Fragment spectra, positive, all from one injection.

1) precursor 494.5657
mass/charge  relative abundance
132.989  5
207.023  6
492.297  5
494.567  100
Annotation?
Best ion formula, uncertain: C34H72N+. tR 773 s.

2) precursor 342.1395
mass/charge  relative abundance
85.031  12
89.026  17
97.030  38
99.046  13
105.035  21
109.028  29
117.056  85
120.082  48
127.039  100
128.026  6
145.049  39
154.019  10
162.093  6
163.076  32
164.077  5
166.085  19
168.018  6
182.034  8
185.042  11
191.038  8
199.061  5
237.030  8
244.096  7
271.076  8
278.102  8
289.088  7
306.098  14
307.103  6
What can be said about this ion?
Best ion formula, uncertain: C12H24NO10+. tR 32 s.
Fragment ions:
  97.030 = C5H5O2+
  105.035 = C7H5O+
  109.028 = C6H5O2+
  117.056 = C5H9O3+
  127.039 = C6H7O3+
  145.049 = C6H9O4+
  162.093 = C10H12NO+
  163.076 = C10H11O2+
  199.061 = C9H11O5+

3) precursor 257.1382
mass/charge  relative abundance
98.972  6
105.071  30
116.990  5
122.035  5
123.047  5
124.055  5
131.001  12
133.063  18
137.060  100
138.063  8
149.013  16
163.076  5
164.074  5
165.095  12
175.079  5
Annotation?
Likely formula C13H20O5 ([M+H]+, ion C13H21O5+). A better scan would help confirm this. tR 181 s.
Fragment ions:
  105.071 = C8H9+
  137.060 = C8H9O2+
  163.076 = C10H11O2+ (loss of C3H10O3)
Possible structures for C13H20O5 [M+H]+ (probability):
  2-[4-(3-Hydroxypropyl)-2-methoxyphenoxy]-1,3-propanediol, COc1cc(CCCO)ccc1OC(CO)CO, p=40%
  none of these, p=60%

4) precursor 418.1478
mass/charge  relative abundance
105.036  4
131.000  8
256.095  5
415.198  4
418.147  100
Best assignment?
The ion is C19H25NNaO8+. This ion alone may not settle the call. tR 254 s.

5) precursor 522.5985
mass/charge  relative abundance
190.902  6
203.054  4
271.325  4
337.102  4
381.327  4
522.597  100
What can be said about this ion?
Best ion formula, uncertain: C36H76N+. tR 650 s.

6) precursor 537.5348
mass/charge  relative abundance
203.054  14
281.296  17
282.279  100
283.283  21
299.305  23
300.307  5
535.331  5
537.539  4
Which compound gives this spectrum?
Candidate ion formulas, none certain: C34H69N2O2+ 0.40. tR 720 s.

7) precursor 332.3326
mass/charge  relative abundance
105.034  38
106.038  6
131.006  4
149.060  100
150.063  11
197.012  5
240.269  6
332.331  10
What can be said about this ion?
Best ion formula, uncertain: C23H42N+. Some main peaks are unassigned, so the spectrum may be mixed. tR 460 s.

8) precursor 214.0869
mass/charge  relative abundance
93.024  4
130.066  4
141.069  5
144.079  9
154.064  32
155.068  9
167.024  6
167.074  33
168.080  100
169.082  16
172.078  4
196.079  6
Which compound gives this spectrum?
Best ion formula, uncertain: C13H12NO2+. This ion alone may not settle the call. tR 104 s.
Fragment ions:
  130.066 = C9H8N+ (loss of C4H4O2)
  141.069 = C11H9+ (loss of C2H3NO2)
  168.080 = C12H10N+ (loss of CH2O2)

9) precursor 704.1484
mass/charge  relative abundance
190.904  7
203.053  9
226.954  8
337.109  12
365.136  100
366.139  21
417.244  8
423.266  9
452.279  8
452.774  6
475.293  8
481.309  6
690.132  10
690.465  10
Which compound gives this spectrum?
No annotation. tR 731 s.

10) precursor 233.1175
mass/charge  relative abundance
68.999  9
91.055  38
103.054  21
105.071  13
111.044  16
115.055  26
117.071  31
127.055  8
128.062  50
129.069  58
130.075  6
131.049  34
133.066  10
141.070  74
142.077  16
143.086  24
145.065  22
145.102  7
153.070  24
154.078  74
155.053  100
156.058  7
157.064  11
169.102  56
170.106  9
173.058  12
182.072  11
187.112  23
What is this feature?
Likely formula C14H16O3 ([M+H]+, ion C14H17O3+). tR 315 s.
Fragment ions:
  68.999 = C3HO2+
  91.055 = C7H7+
  103.054 = C8H7+
  105.071 = C8H9+
  111.044 = C6H7O2+
  115.055 = C9H7+
  117.071 = C9H9+
  127.055 = C10H7+
  129.069 = C10H9+
  131.049 = C9H7O+
  133.066 = C9H9O+
  141.070 = C11H9+ (loss of C3H8O3)
  143.086 = C11H11+ (loss of C3H6O3)
  145.065 = C10H9O+ (loss of C4H8O2)
  145.102 = C11H13+ (loss of C3H4O3)
  153.070 = C12H9+ (loss of C2H8O3)
  169.102 = C13H13+ (loss of CH2O2 + H2O)
  187.112 = C13H15O+ (loss of CH2O2)

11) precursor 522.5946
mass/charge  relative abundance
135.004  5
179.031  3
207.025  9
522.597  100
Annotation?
Best ion formula, uncertain: C36H76N+. tR 758 s.

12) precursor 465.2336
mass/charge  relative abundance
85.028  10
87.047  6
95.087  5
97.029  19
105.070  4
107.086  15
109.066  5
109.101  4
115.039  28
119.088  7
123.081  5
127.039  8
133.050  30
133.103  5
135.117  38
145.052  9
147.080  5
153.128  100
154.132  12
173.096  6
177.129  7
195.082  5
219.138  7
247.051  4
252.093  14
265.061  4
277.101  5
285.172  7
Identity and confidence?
Likely formula C21H36O11 ([M+H]+, ion C21H37O11+). tR 221 s.
Fragment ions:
  85.028 = C4H5O2+
  95.087 = C7H11+
  97.029 = C5H5O2+
  107.086 = C8H11+
  109.066 = C7H9O+
  109.101 = C8H13+
  115.039 = C5H7O3+
  123.081 = C8H11O+
  127.039 = C6H7O3+
  133.050 = C5H9O4+
  133.103 = C10H13+
  135.117 = C10H15+
  147.080 = C10H11O+
  153.128 = C10H17O+
  173.096 = C12H13O+
  177.129 = C12H17O+
  195.082 = C14H11O+
  219.138 = C14H19O2+
  285.172 = C15H25O5+

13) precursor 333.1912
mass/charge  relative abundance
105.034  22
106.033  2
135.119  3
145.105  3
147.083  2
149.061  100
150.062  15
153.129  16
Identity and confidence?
Mass differences fit C6H12O6 to 153.129. Candidate ion formulas, none certain: C16H29O7+ 0.66. Top candidate: [M+H]+ of C16H28O7. If C16H29O7+: assigned ions: 153.129 C10H17O+, 149.061 C9H9O2+, 105.034 C7H5O+. tR 220 s.

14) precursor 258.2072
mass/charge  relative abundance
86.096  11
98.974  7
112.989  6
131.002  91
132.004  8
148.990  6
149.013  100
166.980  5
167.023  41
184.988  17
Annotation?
Best ion formula, uncertain: C14H28NO3+. Some main peaks are unassigned, so the spectrum may be mixed. tR 364 s.

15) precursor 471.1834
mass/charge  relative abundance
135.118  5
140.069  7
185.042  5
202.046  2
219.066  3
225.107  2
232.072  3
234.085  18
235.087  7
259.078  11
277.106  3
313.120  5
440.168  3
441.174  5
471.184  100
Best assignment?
Likely formula C20H32O11 ([M+Na]+, ion C20H32NaO11+). tR 199 s.
Fragment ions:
  135.118 = C10H15+
  185.042 = C6H10NaO5+
  219.066 = C12H11O4+
  277.106 = C13H18NaO5+
  441.174 = C19H30NaO10+ (loss of CH2O)
  471.184 = C20H32NaO11+ (precursor)
Possible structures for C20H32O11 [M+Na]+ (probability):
  COc1cc(CCCO)cc(OC)c1OC(CO)COC1OC(CO)C(O)C(O)C1O (in silico), p=16%
  COc1cc(OC(CO)COC2OC(CO)C(O)C(O)C2O)c(OC)cc1CCCO, p=8%
  none of these, p=76%

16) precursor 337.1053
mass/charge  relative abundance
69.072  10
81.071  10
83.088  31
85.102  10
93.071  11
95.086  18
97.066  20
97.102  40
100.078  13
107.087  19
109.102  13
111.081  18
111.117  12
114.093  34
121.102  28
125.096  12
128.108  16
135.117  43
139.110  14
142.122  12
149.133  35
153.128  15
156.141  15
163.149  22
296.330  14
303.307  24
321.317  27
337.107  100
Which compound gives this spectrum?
Fragments with one fitting formula: 149.133 C11H17+, 135.117 C10H15+, 121.102 C9H13+, 114.093 C6H12NO+, 111.117 C8H15+, 109.102 C8H13+, 107.087 C8H11+, 97.102 C7H13+, 97.066 C6H9O+, 95.086 C7H11+, 93.071 C7H9+, 85.102 C6H13+, 81.071 C6H9+. tR 584 s.

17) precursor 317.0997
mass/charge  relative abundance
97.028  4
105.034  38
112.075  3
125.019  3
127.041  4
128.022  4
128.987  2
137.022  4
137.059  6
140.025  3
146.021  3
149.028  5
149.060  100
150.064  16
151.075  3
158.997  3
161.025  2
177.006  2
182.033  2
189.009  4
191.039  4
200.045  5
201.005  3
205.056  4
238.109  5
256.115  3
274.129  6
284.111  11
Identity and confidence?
Best ion formula, uncertain: C15H18NaO6+. tR 31 s.
Fragment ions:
  105.034 = C7H5O+
  127.041 = C6H7O3+
  149.060 = C9H9O2+

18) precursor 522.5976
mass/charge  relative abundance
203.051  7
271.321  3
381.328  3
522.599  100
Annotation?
The ion is C36H76N+. tR 584 s.

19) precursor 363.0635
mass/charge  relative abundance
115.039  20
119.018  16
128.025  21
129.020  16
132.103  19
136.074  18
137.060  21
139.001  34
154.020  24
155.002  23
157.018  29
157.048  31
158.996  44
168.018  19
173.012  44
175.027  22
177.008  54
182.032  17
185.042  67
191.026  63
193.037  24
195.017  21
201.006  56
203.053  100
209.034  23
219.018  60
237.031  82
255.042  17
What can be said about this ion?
Fragments with one fitting formula: 132.103 C6H14NO2+, 115.039 C5H7O3+. tR 34 s.

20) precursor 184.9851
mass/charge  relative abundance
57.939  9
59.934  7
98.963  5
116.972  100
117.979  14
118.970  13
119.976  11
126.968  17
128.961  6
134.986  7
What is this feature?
Reads as inorganic or metal-containing ion. tR 730 s.

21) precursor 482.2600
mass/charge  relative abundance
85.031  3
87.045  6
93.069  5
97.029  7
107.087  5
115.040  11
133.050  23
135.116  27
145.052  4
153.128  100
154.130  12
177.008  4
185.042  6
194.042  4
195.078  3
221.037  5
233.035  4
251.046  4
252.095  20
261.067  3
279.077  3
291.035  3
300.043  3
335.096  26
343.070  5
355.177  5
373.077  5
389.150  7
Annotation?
[M+NH4]+ of C21H36O11; a weak lead is CC1(C)C2CC(OC3OC(COC4OCC(O)(CO)C4O)C(O)C(O)C3O)C1(C)CC2O or something close to it. tR 235 s.
Fragment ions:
  87.045 = C4H7O2+
  93.069 = C7H9+
  97.029 = C5H5O2+
  115.040 = C5H7O3+
  133.050 = C5H9O4+
  135.116 = C10H15+
  153.128 = C10H17O+
  355.177 = C18H27O7+

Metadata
Source given for the study: food fermentation metagenome
MS platform: maXis
Preparation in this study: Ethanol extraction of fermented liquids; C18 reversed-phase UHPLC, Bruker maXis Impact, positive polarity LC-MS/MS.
Extract: ethanol
Method: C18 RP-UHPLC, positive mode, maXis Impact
Study: GFOP - Food - Plate3 fermentedLQ
